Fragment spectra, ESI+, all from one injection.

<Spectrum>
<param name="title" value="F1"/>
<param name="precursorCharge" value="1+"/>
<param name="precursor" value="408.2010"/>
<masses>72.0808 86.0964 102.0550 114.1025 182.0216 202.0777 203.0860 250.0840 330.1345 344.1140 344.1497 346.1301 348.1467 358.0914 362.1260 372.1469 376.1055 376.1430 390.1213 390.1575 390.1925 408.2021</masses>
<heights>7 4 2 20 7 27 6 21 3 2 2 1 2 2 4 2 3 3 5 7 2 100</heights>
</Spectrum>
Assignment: Small ions: 114.1025 C5H12N3+, 102.0550 C4H8NO2+, 86.0964 C5H12N+, 72.0808 C4H10N+. Eluted at 3.8 min.

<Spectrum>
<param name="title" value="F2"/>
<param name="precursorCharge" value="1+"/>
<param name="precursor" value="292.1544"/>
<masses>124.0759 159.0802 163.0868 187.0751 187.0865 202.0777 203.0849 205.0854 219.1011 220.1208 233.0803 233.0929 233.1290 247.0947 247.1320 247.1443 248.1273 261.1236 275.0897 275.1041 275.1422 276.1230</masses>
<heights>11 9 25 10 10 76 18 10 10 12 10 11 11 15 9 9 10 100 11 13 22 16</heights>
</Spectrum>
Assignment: Small ions: 159.0802 C11H11O+, 124.0759 C7H10NO+. Eluted at 3.5 min.

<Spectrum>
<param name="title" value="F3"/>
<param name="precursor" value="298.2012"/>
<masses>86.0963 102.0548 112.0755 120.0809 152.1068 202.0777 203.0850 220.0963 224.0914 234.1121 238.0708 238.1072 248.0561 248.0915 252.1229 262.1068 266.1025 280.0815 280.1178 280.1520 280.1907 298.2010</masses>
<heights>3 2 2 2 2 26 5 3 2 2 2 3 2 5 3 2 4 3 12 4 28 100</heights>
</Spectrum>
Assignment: Ion formula probably C16H28NO4+. Eluted at 3.2 min.

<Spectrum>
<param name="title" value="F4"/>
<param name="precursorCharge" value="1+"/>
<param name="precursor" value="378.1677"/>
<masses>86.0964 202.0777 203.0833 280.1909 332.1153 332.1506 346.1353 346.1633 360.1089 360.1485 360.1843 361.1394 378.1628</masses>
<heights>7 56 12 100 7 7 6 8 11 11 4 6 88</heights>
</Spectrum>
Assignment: Tentative formulas, best first: C16H29NO7P+ 0.10. Losses from the precursor: H3PO4 to 280.1909. Small ions: 86.0964 C5H12N+. Eluted at 3.1 min.

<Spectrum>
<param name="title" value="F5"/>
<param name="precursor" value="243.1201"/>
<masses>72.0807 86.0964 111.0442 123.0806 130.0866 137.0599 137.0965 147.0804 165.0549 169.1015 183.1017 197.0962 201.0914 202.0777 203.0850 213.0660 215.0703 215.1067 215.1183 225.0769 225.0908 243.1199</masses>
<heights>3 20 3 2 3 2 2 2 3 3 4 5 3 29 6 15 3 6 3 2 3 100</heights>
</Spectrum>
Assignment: Small ions: 169.1015 C13H13+, 86.0964 C5H12N+, 72.0807 C4H10N+. Eluted at 3.2 min.

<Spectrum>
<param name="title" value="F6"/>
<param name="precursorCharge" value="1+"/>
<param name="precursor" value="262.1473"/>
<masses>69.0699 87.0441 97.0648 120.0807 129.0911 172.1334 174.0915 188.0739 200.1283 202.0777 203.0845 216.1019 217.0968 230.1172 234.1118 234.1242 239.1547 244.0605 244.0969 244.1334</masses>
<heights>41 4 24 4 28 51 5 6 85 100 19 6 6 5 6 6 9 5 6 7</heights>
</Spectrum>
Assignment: Small ions: 172.1334 C9H18NO2+, 129.0911 C7H13O2+, 97.0648 C6H9O+, 69.0699 C5H9+. Eluted at 3.8 min.

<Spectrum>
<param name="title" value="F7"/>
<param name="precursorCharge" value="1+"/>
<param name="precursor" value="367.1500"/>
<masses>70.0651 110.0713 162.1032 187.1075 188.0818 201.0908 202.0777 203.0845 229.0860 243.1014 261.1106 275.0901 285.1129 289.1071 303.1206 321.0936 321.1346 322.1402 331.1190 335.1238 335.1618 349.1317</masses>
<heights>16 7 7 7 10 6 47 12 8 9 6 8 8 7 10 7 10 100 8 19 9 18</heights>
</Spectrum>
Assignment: Tentative formulas, best first: C17H23N2O7+ 0.69. Assuming C17H23N2O7+: peaks explained: 335.1238 C16H19N2O6+, 289.1071 C16H17O5+, 243.1014 C15H15O3+, 229.0860 C14H13O3+, 201.0908 C13H13O2+, 187.1075 C8H15N2O3+, 70.0651 C4H8N+. Losses from the precursor: CH4O to 335.1238. Eluted at 3.8 min.

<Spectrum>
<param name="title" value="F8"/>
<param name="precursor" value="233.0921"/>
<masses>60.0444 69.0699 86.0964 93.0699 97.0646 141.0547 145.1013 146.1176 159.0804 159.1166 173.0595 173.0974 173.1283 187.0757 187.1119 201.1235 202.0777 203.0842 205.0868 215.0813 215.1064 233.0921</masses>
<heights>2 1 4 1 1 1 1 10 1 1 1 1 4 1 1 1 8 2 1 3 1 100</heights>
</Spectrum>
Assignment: Losses from the precursor: H2O to 215.0813. Small ions: 145.1013 C11H13+, 141.0547 C7H9O3+, 97.0646 C6H9O+, 93.0699 C7H9+, 69.0699 C5H9+, 60.0444 C2H6NO+. Eluted at 3.2 min.

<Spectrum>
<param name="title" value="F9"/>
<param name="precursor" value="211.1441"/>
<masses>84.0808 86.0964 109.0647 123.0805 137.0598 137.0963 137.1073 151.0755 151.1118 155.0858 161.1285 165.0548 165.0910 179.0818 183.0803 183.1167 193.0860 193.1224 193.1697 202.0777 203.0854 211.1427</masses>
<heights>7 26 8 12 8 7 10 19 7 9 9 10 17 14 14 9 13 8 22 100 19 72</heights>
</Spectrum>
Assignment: Ion formula probably C11H19N2O2+. Eluted at 3.2 min.

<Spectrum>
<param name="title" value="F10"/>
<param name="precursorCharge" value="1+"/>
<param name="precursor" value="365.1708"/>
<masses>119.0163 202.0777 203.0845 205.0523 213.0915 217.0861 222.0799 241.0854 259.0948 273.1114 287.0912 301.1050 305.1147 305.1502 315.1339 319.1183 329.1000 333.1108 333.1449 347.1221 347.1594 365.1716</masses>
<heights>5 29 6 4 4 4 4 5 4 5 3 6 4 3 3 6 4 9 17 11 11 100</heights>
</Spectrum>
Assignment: Ion formula probably C18H25N2O6+. This ion alone may not settle the call. Eluted at 3.4 min.
Peak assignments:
  m/z 213.0915 C14H13O2+
  m/z 217.0861 C13H13O3+
  m/z 241.0854 C15H13O3+
  m/z 273.1114 C16H17O4+
  m/z 287.0912 C16H15O5+
  m/z 305.1502 C16H21N2O4+
  m/z 315.1339 C17H19N2O4+
  m/z 319.1183 C17H19O6+
  m/z 333.1449 C17H21N2O5+
  m/z 347.1594 C18H23N2O5+
  m/z 365.1716 C18H25N2O6+ precursor

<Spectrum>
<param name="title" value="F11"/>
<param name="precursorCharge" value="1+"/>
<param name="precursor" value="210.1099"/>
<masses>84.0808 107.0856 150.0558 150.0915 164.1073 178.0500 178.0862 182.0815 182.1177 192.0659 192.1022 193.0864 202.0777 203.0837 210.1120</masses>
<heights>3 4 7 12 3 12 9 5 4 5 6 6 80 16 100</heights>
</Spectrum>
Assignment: Unknown. Eluted at 3.7 min.

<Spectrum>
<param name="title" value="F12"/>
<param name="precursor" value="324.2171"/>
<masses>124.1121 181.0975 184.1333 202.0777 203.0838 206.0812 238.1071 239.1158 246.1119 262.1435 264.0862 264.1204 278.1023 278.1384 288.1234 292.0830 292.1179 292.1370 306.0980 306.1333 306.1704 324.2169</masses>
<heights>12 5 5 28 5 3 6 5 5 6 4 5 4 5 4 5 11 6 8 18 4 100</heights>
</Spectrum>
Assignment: Ion formula probably C18H30NO4+. This spectrum alone may not be enough to confirm it. Eluted at 3.7 min.

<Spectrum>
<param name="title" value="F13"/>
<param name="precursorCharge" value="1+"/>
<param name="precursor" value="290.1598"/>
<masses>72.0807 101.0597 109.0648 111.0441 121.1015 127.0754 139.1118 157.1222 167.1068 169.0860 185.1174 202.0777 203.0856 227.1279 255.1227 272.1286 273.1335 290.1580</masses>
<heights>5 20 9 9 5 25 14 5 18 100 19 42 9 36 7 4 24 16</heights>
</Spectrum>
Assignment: Ion C13H24NO6+, likely [M+NH4]+ of C13H20O6; structure open. Eluted at 3.6 min.
Peak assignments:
  m/z 101.0597 C5H9O2+
  m/z 109.0648 C7H9O+
  m/z 111.0441 C6H7O2+
  m/z 121.1015 C9H13+
  m/z 127.0754 C7H11O2+
  m/z 139.1118 C9H15O+
  m/z 157.1222 C9H17O2+
  m/z 167.1068 C10H15O2+
  m/z 169.0860 C9H13O3+
  m/z 185.1174 C10H17O3+
  m/z 227.1279 C12H19O4+
  m/z 255.1227 C13H19O5+
  m/z 273.1335 C13H21O6+
  m/z 290.1580 C13H24NO6+ precursor
Candidates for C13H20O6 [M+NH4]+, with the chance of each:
  6,8-dioxotridecanedioic acid, O=C(O)CCCCC(=O)CC(=O)CCCCC(=O)O, p=5%
  CCC1CC(=O)OC(C)CC(=O)OC(C)CC(=O)O1, p=3%
  CC(C)(CC(=O)CC(=O)CC(C)(C)C(=O)O)C(=O)O (in silico), p=3%
  none of these, p=89%

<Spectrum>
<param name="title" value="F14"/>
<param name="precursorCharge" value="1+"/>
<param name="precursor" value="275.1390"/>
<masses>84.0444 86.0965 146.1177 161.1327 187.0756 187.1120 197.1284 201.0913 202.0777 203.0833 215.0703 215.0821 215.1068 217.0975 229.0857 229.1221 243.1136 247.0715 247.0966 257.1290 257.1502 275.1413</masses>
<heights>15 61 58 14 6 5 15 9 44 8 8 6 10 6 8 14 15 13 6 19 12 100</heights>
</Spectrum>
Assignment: Losses from the precursor: H2O to 257.1290, CH4O to 243.1136. Small ions: 161.1327 C12H17+, 86.0965 C5H12N+, 84.0444 C4H6NO+. Eluted at 3.5 min.

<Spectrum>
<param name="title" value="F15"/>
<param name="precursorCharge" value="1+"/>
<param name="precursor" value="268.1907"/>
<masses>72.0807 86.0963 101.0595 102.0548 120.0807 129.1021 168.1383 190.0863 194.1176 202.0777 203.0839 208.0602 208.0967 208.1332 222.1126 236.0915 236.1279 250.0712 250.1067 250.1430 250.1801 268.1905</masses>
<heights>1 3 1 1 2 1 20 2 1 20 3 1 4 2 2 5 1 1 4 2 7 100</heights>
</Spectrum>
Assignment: Ion C15H26NO3+, likely [M+H]+ of C15H25NO3; structure open. Eluted at 3.2 min.

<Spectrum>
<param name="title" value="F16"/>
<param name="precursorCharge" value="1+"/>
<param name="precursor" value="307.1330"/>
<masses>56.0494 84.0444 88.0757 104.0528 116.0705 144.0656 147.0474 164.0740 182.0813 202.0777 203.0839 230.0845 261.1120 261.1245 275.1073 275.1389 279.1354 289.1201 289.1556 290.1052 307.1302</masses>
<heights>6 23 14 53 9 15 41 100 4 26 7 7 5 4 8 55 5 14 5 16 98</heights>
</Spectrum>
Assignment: Losses from the precursor: NH3 to 290.1052, C8H13NO5 to 104.0528. Small ions: 144.0656 C6H10NO3+, 116.0705 C5H10NO2+, 88.0757 C4H10NO+, 84.0444 C4H6NO+, 56.0494 C3H6N+. Eluted at 3.2 min.

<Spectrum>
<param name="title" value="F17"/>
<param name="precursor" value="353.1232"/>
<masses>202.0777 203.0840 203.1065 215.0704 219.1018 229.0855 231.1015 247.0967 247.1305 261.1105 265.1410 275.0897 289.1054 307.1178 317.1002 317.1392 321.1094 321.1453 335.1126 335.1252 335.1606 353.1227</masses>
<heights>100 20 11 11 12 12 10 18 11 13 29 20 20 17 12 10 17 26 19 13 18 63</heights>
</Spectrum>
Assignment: Ion C17H21O8+, likely [M+H]+ of C17H20O8; structure open. A better scan would help confirm this. Eluted at 3.8 min.
Peak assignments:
  m/z 203.1065 C13H15O2+
  m/z 215.0704 C13H11O3+
  m/z 219.1018 C13H15O3+
  m/z 229.0855 C14H13O3+
  m/z 231.1015 C14H15O3+
  m/z 247.0967 C14H15O4+
  m/z 307.1178 C16H19O6+
  m/z 335.1126 C17H19O7+
  m/z 353.1227 C17H21O8+ precursor

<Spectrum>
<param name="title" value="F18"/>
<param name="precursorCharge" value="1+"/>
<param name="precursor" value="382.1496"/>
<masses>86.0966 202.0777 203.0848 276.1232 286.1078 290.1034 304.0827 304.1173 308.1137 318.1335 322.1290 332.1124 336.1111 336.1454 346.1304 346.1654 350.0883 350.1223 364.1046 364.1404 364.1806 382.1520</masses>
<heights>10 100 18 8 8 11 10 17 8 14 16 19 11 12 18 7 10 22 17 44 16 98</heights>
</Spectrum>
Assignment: Losses from the precursor: CH4O to 350.1223, C2H4O2 to 322.1290, CH2O2 + H2O to 318.1335. Small ions: 86.0966 C5H12N+. Eluted at 3.7 min.

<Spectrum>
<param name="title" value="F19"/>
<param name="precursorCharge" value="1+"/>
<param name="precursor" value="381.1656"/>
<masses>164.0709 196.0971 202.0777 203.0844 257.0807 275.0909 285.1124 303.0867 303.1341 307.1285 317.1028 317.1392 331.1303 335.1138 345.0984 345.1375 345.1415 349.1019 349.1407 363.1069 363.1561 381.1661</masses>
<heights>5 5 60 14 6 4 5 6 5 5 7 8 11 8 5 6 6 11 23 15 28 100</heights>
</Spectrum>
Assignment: Ion formula probably C18H25N2O7+. A better scan would help confirm this. Eluted at 3.3 min.
Peak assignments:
  m/z 164.0709 C9H10NO2+
  m/z 196.0971 C10H14NO3+
  m/z 257.0807 C15H13O4+
  m/z 275.0909 C15H15O5+
  m/z 285.1124 C17H17O4+
  m/z 303.0867 C16H15O6+
  m/z 303.1341 C16H19N2O4+
  m/z 307.1285 C15H19N2O5+
  m/z 317.1028 C17H17O6+
  m/z 363.1561 C18H23N2O6+
  m/z 381.1661 C18H25N2O7+ precursor

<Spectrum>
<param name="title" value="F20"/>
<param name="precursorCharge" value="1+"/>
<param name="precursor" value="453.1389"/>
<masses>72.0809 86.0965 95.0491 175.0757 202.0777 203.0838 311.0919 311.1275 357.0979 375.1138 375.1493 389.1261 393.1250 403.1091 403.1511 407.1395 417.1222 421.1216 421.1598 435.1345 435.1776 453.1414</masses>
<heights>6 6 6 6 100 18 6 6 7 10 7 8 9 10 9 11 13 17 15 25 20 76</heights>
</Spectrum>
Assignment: Small ions: 95.0491 C6H7O+, 86.0965 C5H12N+, 72.0809 C4H10N+. Eluted at 3.5 min.

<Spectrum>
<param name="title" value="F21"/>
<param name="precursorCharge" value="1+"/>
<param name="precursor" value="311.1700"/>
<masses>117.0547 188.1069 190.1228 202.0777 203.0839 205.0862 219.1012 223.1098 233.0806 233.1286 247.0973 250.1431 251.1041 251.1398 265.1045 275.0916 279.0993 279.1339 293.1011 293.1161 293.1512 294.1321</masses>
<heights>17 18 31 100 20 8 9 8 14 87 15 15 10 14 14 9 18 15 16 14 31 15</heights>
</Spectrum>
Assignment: Small ions: 117.0547 C5H9O3+. Eluted at 3.4 min.

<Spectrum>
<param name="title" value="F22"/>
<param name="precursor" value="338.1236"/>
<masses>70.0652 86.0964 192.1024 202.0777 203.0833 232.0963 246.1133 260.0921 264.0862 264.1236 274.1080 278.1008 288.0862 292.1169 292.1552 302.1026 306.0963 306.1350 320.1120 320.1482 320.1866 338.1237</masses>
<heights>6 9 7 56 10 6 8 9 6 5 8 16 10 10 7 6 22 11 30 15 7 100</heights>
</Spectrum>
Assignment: Ion formula probably C16H20NO7+. Eluted at 3.4 min.

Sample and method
Listed for the study as a whole: Synechococcus, environmental samples
Acquired on: Orbitrap Exploris 480
This injection: method: Pos mode, MS2, Orbitrap Exploris 480, C18; material: DOM extract with medium algal extract (15 ug)
Project: DOM Interlab Ring Trial LCMS - Lab 26
Tags: LCMS, DOM, Algal, Interlab
